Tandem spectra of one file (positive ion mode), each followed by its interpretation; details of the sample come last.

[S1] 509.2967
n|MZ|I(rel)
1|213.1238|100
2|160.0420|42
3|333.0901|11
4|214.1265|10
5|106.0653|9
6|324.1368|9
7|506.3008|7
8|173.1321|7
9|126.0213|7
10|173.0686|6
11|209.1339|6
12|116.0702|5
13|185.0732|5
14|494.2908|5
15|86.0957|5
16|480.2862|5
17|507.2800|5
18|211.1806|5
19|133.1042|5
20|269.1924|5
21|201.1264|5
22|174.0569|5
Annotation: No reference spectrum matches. No formula scored well. Low-mass fragments fit 173.1321 C13H17+, 116.0702 C5H10NO2+, 106.0653 C7H8N+, 86.0957 C5H12N+. Elutes at 265 s.

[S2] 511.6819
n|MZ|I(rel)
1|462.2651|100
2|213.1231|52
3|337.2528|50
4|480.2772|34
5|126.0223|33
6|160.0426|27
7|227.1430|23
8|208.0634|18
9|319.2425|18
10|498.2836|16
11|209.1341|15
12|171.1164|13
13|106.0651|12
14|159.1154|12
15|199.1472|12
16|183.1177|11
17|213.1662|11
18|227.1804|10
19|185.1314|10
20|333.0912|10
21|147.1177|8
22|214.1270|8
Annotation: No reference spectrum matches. No formula scored well. Low-mass fragments fit 171.1164 C13H15+, 106.0651 C7H8N+. Elutes at 264 s.

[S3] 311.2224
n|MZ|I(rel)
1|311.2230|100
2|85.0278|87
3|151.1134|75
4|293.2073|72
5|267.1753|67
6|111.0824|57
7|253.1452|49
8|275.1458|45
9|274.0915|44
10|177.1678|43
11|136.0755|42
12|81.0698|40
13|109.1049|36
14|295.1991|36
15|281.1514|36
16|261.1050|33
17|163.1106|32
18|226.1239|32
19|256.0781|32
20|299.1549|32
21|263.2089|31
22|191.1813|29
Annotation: Best ion formula, uncertain: C18H31O4+. This scan alone may not settle the call. Some main peaks are unassigned, so the spectrum may be mixed. Elutes at 274 s.

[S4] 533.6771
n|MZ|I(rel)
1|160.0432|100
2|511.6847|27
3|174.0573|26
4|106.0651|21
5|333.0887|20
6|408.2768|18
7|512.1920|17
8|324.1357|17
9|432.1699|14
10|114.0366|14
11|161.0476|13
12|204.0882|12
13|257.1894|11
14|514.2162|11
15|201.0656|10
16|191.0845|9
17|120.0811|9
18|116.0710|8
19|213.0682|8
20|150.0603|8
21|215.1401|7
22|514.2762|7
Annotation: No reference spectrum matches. No formula scored well. Low-mass fragments fit 120.0811 C8H10N+, 116.0710 C5H10NO2+, 106.0651 C7H8N+. Elutes at 258 s.

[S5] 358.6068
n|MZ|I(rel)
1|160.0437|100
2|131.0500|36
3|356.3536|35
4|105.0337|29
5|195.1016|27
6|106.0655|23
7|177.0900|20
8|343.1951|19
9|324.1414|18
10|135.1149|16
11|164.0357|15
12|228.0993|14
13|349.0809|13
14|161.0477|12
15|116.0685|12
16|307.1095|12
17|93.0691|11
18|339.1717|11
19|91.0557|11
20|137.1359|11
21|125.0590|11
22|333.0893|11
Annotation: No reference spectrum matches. No formula scored well. Low-mass fragments fit 106.0655 C7H8N+, 93.0691 C7H9+. Elutes at 281 s.

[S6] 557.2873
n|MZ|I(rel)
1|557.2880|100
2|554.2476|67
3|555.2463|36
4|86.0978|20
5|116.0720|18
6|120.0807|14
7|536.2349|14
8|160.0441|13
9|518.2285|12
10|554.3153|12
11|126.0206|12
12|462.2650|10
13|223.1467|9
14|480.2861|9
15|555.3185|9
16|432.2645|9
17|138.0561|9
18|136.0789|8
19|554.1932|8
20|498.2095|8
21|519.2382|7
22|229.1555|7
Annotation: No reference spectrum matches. No formula scored well. Low-mass fragments fit 120.0807 C8H10N+. Possible markers: 120.0807 (phenylalanine immonium). Elutes at 268 s.

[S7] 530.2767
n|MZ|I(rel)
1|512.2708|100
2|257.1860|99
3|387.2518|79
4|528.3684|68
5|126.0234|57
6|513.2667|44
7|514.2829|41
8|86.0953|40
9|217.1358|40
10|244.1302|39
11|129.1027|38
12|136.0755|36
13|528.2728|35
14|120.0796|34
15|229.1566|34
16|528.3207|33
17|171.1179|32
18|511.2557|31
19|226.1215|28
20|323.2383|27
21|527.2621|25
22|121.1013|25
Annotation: Best ion formula, uncertain: C26H44NO8S+. This scan alone may not settle the call. Elutes at 248 s.

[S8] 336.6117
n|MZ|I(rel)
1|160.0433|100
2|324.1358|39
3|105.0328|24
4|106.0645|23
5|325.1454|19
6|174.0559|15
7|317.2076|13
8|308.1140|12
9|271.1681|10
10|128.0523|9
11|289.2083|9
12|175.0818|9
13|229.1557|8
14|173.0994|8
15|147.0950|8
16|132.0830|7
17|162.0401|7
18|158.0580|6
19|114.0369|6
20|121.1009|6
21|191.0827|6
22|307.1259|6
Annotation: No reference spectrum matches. No formula scored well. Low-mass fragments fit 121.1009 C9H13+, 106.0645 C7H8N+. Elutes at 277 s.

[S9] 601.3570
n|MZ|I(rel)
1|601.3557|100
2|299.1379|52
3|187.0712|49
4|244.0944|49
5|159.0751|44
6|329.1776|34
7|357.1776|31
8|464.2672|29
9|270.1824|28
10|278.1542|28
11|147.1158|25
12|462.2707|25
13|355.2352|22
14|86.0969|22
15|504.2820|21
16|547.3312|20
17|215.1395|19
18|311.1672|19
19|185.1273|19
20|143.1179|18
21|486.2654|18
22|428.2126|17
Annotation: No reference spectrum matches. No formula scored well. Low-mass fragments fit 143.1179 C7H15N2O+, 86.0969 C5H12N+. Possible markers: 86.0969 (leucine or isoleucine immonium). Elutes at 274 s.

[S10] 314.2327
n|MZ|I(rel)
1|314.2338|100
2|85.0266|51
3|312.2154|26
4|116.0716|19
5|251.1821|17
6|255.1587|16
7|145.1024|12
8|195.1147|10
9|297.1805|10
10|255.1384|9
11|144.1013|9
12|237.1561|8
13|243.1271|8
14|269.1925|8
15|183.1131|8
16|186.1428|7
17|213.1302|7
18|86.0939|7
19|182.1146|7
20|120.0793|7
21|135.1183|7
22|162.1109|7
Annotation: Best ion formula, uncertain: C17H32NO4+. This scan alone may not settle the call. Elutes at 283 s.

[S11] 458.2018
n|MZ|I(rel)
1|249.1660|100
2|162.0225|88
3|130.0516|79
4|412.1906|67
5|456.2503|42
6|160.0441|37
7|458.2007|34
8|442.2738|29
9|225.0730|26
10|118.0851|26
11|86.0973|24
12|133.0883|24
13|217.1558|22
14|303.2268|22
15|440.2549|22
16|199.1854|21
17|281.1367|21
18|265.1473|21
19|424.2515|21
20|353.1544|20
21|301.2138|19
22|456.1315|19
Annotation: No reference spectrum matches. No formula scored well. Low-mass fragments fit 86.0973 C5H12N+. Possible markers: 86.0973 (leucine or isoleucine immonium). Elutes at 252 s.

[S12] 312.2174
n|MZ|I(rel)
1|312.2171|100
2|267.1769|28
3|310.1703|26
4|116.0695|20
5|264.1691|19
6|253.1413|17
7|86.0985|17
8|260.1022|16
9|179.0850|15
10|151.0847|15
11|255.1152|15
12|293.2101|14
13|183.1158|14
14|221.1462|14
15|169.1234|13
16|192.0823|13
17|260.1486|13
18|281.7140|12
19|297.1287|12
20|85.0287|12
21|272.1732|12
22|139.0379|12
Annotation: Best ion formula, uncertain: C17H30NO4+. This scan alone may not settle the call. Some main peaks are unassigned, so the spectrum may be mixed. Elutes at 278 s.

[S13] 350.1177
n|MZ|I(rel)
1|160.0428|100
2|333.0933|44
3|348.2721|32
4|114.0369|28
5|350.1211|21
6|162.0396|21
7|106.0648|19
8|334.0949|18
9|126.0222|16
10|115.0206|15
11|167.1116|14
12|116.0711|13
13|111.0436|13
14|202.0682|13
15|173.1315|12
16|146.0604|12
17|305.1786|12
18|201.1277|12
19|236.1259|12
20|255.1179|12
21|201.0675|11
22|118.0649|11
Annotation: [M+H]+ of C16H19N3O4S; a weak lead is Ampicillin, CC1(C)SC2C(NC(=O)C(N)c3ccccc3)C(=O)N2C1C(=O)O or something close to it. Elutes at 279 s.
Chance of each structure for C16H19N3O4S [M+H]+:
- Ampicillin, CC1(C)SC2C(NC(=O)C(N)c3ccccc3)C(=O)N2C1C(=O)O, p=0.58
- something else, p=0.42
Fragment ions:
- 106.0648 = C7H8N+
- 111.0436 = C6H7O2+
- 114.0369 = C5H8NS+
- 115.0206 = C5H7OS+
- 116.0711 = C5H10NO2+
- 118.0649 = C8H8N+
- 126.0222 = C2H8NO3S+
- 146.0604 = C9H8NO+
- 160.0428 = C6H10NO2S+
- 173.1315 = C13H17+
- 201.1277 = C14H17O+
- 202.0682 = C12H12NS+

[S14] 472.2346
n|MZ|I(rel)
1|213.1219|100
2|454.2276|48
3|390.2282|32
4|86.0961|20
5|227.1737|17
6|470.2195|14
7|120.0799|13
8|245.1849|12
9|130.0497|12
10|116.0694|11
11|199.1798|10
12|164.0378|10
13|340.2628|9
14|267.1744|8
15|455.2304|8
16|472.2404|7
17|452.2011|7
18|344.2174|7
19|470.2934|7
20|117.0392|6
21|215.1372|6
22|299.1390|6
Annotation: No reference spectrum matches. No formula scored well. Low-mass fragments fit 130.0497 C5H8NO3+, 120.0799 C8H10N+, 86.0961 C5H12N+. Possible markers: 86.0961 (leucine or isoleucine immonium). Elutes at 243 s.

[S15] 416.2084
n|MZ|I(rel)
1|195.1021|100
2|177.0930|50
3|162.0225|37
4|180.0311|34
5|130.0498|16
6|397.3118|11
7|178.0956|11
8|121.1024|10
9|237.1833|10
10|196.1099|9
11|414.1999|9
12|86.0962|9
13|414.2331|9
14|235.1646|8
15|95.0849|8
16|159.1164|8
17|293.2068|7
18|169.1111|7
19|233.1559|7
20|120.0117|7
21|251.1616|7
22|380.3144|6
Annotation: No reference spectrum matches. No formula scored well. Low-mass fragments fit 159.1164 C12H15+, 130.0498 C5H8NO3+, 95.0849 C7H11+, 86.0962 C5H12N+. Elutes at 281 s.

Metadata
Organism or sample type: Mus musculus
MS platform: maXis
Preparation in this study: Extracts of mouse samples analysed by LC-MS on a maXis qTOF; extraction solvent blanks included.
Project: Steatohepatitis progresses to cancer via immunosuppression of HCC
